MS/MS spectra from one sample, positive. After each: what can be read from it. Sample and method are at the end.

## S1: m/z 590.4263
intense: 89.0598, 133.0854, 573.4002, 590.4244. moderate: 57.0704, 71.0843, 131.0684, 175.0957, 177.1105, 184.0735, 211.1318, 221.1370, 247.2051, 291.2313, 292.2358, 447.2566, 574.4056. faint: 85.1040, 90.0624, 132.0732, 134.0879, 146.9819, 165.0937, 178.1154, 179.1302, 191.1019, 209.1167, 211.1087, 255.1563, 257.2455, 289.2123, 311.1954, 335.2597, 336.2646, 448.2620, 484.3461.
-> Likely CCCCCCCCCc1ccc(OCCOCCOCCOCCOCCOCCOCCOCCO)cc1 (C31H56O9, [M+NH4]+). Likely class: Phenol ethers. Retention 4.2 min.
Assigned peaks: 590.4244 precursor; 573.4002 C31H57O9+; 484.3461 C23H50NO9+; 447.2566 C22H39O9+ (piece *c1ccc(OCCOCCOCCOCCOCCOCCOCCOCCO)cc1); 291.2313 C19H31O2+ (piece *CCOCCOc1ccc(CCCCCCCCC)cc1); 247.2051 C17H27O+ (piece *CCOc1ccc(CCCCCCCCC)cc1); 211.1318 C12H19O3+; 209.1167 C12H17O3+; 175.0957 C8H15O4+; 57.0704 C4H9+ (piece *CCCC)
Possible structures for C31H56O9 [M+NH4]+ (probability): CCCCCCCCCc1ccc(OCCOCCOCCOCCOCCOCCOCCOCCO)cc1, p=71%; other, p=29%

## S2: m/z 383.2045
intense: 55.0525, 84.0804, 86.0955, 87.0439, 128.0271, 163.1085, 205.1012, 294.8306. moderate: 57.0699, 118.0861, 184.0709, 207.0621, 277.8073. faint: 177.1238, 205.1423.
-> Low-mass fragments fit 118.0861 C5H12NO2+, 87.0439 C4H7O2+, 86.0955 C5H12N+, 84.0804 C5H10N+, 57.0699 C4H9+. No formula scored well. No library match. Retention 4.2 min.

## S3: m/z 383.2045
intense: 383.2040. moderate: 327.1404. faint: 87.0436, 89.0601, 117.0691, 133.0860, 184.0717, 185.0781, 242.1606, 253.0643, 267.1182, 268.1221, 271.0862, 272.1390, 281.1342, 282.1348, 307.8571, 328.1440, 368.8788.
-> Mass differences fit C4H8 to 327.1404. Low-mass fragments fit 133.0860 C6H13O3+, 117.0691 C9H9+, 89.0601 C4H9O2+, 87.0436 C4H7O2+. No formula scored well. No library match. Retention 4.2 min.

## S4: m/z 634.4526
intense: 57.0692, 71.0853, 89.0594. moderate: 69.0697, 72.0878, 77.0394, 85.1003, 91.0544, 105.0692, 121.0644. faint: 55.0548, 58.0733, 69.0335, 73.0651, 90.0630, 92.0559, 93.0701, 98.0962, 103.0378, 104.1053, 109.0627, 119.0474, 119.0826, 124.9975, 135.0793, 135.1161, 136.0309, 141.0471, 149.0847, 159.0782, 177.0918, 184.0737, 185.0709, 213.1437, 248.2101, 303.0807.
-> Tentatively Nonoxynol-9, CCCCCCCCCc1ccc(OCCOCCOCCOCCOCCOCCOCCOCCOCCO)cc1 or a related isomer (C33H60O10, [M+NH4]+). Retention 4.2 min.
Assigned peaks: 177.0918 C11H13O2+; 135.1161 C10H15+; 121.0644 C8H9O+; 105.0692 C8H9+; 93.0701 C7H9+; 91.0544 C7H7+; 89.0594 C4H9O2+; 85.1003 C6H13+; 77.0394 C6H5+; 73.0651 C4H9O+; 71.0853 C5H11+; 69.0697 C5H9+; 69.0335 C4H5O+; 57.0692 C4H9+; 55.0548 C4H7+
Possible structures for C33H60O10 [M+NH4]+ (probability): Nonoxynol-9, CCCCCCCCCc1ccc(OCCOCCOCCOCCOCCOCCOCCOCCOCCO)cc1, p=25%; other, p=75%

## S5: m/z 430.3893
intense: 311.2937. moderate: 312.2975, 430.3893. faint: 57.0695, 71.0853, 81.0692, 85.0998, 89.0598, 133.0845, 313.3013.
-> Best ion formula, uncertain: C25H52NO4+. This scan alone may not settle the call. Retention 4.2 min.
Assigned peaks: 430.3893 precursor; 311.2937 C20H39O2+; 81.0692 C6H9+

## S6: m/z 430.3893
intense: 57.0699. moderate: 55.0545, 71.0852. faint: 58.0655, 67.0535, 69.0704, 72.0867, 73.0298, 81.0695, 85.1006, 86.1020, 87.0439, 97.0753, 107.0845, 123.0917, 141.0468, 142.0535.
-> Ion formula C25H52NO4+; adduct and structure open. This scan alone may not settle the call. Retention 4.2 min.
Assigned peaks: 87.0439 C4H7O2+; 81.0695 C6H9+; 71.0852 C5H11+; 69.0704 C5H9+; 67.0535 C5H7+; 58.0655 C3H8N+; 57.0699 C4H9+; 55.0545 C4H7+
Possible structures for C25H52NO4 [M]+ (probability): bis(2-hydroxyethyl)-methyl-(2-octadecanoyloxyethyl)azanium, CCCCCCCCCCCCCCCCCC(=O)OCC[N+](C)(CCO)CCO, p=30%; other, p=70%

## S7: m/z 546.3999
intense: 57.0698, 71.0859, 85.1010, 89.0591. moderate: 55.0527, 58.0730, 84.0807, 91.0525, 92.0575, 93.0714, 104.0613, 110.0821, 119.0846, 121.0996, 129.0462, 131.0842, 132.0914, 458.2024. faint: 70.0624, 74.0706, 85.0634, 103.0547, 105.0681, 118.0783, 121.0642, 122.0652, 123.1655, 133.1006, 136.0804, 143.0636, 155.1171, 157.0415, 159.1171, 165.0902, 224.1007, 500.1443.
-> Best ion formula, uncertain: C29H56NO8+. Retention 4.3 min.
Assigned peaks: 165.0902 C10H13O2+; 159.1171 C12H15+; 133.1006 C10H13+; 121.0642 C8H9O+; 119.0846 C9H11+; 104.0613 C8H8+•; 103.0547 C8H7+; 85.1010 C6H13+; 71.0859 C5H11+; 57.0698 C4H9+
Possible structures for C29H52O8 [M+NH4]+ (probability): CCCCCCCCCc1ccc(OCCOCCOCCOCCOCCOCCOCCO)cc1, p=19%; CCCCCCCCCc1ccccc1OCCOCCOCCOCCOCCOCCOCCO, p=5%; CCCCCCCCCc1ccc(C(O)COCCOCCOCCOCCOCCOCCO)cc1, p=3%; other, p=73%

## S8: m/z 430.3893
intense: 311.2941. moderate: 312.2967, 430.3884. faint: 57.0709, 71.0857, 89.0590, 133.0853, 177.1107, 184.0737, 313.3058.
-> Tentatively bis(2-hydroxyethyl)-methyl-(2-octadecanoyloxyethyl)azanium, CCCCCCCCCCCCCCCCCC(=O)OCC[N+](C)(CCO)CCO or a related isomer (C25H52NO4, [M]+). Retention 4.3 min.
Assigned peaks: 430.3884 precursor; 311.2941 C20H39O2+; 71.0857 C5H11+
Possible structures (probability): bis(2-hydroxyethyl)-methyl-(2-octadecanoyloxyethyl)azanium, CCCCCCCCCCCCCCCCCC(=O)OCC[N+](C)(CCO)CCO as [M]+, p=59%; 2-(2-prop-2-enoxyethoxy)ethyl octadecanoate, C=CCOCCOCCOC(=O)CCCCCCCCCCCCCCCCC as [M+NH4]+, p=4%; 2-[2-[2-(methylamino)ethoxy]ethoxy]ethyl octadecanoate, CCCCCCCCCCCCCCCCCC(=O)OCCOCCOCCNC as [M+H]+, p=3%; other, p=34%

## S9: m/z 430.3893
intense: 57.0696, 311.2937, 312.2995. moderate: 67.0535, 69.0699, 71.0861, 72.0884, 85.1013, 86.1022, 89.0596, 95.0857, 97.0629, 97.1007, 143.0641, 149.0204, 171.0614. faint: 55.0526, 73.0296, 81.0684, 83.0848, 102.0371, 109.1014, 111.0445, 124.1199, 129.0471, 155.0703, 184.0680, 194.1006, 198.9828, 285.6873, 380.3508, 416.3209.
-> Best ion formula, uncertain: C25H52NO4+. Retention 4.3 min.
Assigned peaks: 311.2937 C20H39O2+; 111.0445 C6H7O2+; 109.1014 C8H13+; 97.1007 C7H13+; 95.0857 C7H11+; 85.1013 C6H13+; 83.0848 C6H11+; 71.0861 C5H11+; 69.0699 C5H9+; 67.0535 C5H7+; 57.0696 C4H9+

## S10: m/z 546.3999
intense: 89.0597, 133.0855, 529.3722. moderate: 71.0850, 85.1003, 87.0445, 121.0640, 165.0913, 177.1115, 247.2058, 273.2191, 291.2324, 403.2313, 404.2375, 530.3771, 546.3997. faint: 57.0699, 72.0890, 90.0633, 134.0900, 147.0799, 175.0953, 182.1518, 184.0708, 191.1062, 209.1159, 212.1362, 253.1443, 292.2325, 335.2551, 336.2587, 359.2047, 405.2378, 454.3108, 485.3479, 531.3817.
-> Tentatively CCCCCCCCCc1ccc(OCCOCCOCCOCCOCCOCCOCCO)cc1 or a related isomer (C29H52O8, [M+NH4]+). Retention 4.3 min.
Assigned peaks: 546.3997 precursor; 529.3722 C29H53O8+; 485.3479 C27H49O7+; 403.2313 C20H35O8+; 359.2047 C18H31O7+; 291.2324 C19H31O2+; 247.2058 C17H27O+; 209.1159 C12H17O3+; 191.1062 C12H15O2+; 165.0913 C10H13O2+; 147.0799 C10H11O+; 121.0640 C8H9O+; 87.0445 C4H7O2+; 85.1003 C6H13+; 71.0850 C5H11+; 57.0699 C4H9+
Possible structures for C29H52O8 [M+NH4]+ (probability): CCCCCCCCCc1ccc(OCCOCCOCCOCCOCCOCCOCCO)cc1, p=22%; CCCCCCC(C)(C)c1ccc(OCCOCCOCCOCCOCCOCCOCCO)cc1, p=18%; other, p=60%

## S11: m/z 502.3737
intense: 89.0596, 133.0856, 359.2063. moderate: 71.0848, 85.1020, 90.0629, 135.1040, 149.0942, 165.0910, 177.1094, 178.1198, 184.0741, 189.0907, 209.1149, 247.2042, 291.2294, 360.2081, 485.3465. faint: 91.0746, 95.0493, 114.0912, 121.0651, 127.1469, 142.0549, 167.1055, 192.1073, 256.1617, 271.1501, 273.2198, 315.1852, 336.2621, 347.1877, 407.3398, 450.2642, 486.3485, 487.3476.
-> Best ion formula, uncertain: C27H52NO7+. This scan alone may not settle the call. Retention 4.3 min.
Assigned peaks: 485.3465 C27H49O7+; 359.2063 C18H31O7+; 273.2198 C19H29O+; 247.2042 C17H27O+; 189.0907 C12H13O2+; 165.0910 C10H13O2+; 121.0651 C8H9O+; 95.0493 C6H7O+; 91.0746 C4H11O2+; 85.1020 C6H13+; 71.0848 C5H11+
Possible structures for C27H48O7 [M+NH4]+ (probability): CCCCCCCCCc1ccc(OCCOCCOCCOCCOCCOCCO)cc1, p=35%; CCCCCCCCCc1ccccc1OCCOCCOCCOCCOCCOCCO, p=4%; CCCCCCCCc1ccc(OCCOCCOCCOCCOCCOCCOC)cc1, p=3%; other, p=58%

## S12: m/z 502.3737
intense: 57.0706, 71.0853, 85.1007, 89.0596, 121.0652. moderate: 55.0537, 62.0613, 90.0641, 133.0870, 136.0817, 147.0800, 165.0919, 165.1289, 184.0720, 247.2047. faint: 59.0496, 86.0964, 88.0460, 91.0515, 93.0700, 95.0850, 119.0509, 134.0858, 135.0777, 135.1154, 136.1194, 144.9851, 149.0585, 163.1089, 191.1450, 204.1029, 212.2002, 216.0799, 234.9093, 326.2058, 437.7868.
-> Best ion formula, uncertain: C27H52NO7+. Retention 4.3 min.
Assigned peaks: 247.2047 C17H27O+; 212.2002 C13H26NO+; 204.1029 C12H14NO2+; 165.0919 C10H13O2+; 147.0800 C10H11O+; 121.0652 C8H9O+; 95.0850 C7H11+; 93.0700 C7H9+; 85.1007 C6H13+; 71.0853 C5H11+; 59.0496 C3H7O+; 57.0706 C4H9+; 55.0537 C4H7+
Possible structures for C27H48O7 [M+NH4]+ (probability): CCCCCCCCCc1ccc(OCCOCCOCCOCCOCCOCCO)cc1, p=38%; CCCCCCCCCc1ccccc1OCCOCCOCCOCCOCCOCCO, p=20%; CCCCCCC(C)(C)c1ccc(OCCOCCOCCOCCOCCOCCO)cc1, p=8%; other, p=34%

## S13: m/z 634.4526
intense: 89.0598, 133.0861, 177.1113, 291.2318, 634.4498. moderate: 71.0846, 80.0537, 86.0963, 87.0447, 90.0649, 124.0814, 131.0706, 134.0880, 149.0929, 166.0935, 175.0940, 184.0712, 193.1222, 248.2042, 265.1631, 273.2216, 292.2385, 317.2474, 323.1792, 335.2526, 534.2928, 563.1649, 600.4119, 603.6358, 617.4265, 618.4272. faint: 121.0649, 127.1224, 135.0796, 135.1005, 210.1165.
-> Mass differences fit NH3 to 617.4265. Low-mass fragments fit 133.0861 C6H13O3+, 131.0706 C6H11O3+, 127.1224 C7H15N2+, 121.0649 C8H9O+, 89.0598 C4H9O2+, 87.0447 C4H7O2+, 86.0963 C5H12N+, 71.0846 C5H11+. No formula scored well. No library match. Retention 4.3 min.

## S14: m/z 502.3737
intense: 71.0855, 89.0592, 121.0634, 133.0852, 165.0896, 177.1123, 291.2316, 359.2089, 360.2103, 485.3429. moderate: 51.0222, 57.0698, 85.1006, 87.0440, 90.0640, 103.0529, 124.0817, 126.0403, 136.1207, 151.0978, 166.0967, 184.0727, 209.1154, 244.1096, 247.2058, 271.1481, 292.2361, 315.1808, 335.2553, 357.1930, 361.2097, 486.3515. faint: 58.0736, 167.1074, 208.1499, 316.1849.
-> Low-mass fragments fit 167.1074 C10H15O2+, 166.0967 C8H12N3O+, 89.0592 C4H9O2+, 87.0440 C4H7O2+, 85.1006 C6H13+, 71.0855 C5H11+, 57.0698 C4H9+, 51.0222 C4H3+. No formula scored well. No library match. Retention 4.3 min.

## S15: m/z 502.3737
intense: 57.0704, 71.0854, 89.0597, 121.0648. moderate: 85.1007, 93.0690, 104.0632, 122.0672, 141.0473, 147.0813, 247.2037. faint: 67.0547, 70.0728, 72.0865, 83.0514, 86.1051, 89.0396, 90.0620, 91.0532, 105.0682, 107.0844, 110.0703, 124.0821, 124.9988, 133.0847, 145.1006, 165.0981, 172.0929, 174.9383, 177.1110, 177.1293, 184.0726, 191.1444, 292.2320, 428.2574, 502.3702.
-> Best ion formula, uncertain: C27H52NO7+. Retention 4.3 min.
Assigned peaks: 502.3702 precursor; 147.0813 C10H11O+; 145.1006 C11H13+; 121.0648 C8H9O+; 93.0690 C7H9+; 91.0532 C7H7+; 85.1007 C6H13+; 71.0854 C5H11+; 57.0704 C4H9+
Possible structures for C27H48O7 [M+NH4]+ (probability): CCCCCCCCCc1ccc(OCCOCCOCCOCCOCCOCCO)cc1, p=38%; CCCCCCCCCc1ccccc1OCCOCCOCCOCCOCCOCCO, p=22%; CCCCCCC(C)(C)c1ccc(OCCOCCOCCOCCOCCOCCO)cc1, p=4%; other, p=36%

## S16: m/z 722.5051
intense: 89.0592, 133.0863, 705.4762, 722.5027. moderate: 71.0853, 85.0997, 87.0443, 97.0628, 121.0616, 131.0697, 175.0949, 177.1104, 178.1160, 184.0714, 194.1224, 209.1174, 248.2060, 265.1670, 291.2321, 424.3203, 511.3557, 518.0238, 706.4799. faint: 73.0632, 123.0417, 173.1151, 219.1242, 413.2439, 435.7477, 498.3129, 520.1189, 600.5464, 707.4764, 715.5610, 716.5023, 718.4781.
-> Best ion formula, uncertain: C37H72NO12+. Retention 4.3 min.
Assigned peaks: 722.5027 precursor; 705.4762 C37H69O12+; 424.3203 C25H44O5+•; 291.2321 C19H31O2+; 265.1670 C15H23NO3+•; 209.1174 C12H17O3+; 133.0863 C6H13O3+; 131.0697 C6H11O3+; 89.0592 C4H9O2+; 87.0443 C4H7O2+; 71.0853 C5H11+
Possible structures for C37H68O12 [M+NH4]+ (probability): CCCCCCCCCc1ccc(OCCOCCOCCOCCOCCOCCOCCOCCOCCOCCOCCO)cc1, p=20%; other, p=80%

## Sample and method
Organism: Tunicata
MS platform: 6545 Q-TOF LC/MS
Preparation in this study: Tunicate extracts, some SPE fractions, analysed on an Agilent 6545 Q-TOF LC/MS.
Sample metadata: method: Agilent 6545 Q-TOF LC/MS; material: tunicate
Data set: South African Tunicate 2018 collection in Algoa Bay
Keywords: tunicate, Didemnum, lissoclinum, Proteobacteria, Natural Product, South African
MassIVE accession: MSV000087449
